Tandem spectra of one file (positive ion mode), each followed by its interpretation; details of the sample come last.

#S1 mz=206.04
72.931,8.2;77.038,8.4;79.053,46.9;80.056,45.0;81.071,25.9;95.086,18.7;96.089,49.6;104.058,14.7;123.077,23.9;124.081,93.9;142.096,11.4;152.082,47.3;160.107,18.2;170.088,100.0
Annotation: Likely inorganic or metal-containing ion. This scan alone may not settle the call. Confidence 0.78. It comes off at 4.3 min.

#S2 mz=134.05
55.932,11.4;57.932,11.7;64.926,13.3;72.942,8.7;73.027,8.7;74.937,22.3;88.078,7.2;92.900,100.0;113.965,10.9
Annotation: Likely inorganic or metal-containing ion. Confidence 0.80. It comes off at 4.3 min.

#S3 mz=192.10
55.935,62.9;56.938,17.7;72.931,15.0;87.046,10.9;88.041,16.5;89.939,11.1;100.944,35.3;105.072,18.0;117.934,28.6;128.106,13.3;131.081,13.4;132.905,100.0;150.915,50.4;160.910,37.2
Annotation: Likely inorganic or metal-containing ion. This scan alone may not settle the call. Confidence 0.78. It comes off at 4.3 min.

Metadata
Organism: Mus musculus
Mass spectrometer: ABI Sciex 5600 TripleTOF
Study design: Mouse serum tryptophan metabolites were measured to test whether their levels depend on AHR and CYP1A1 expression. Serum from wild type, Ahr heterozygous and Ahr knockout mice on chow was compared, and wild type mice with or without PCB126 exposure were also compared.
Sample: genotype: wild type; material: serum; treatment: PCB126; chromatography: Reversed phase; ACQUITY UPLC BEH C18 (100 x 2.1mm,1.7um)
Title: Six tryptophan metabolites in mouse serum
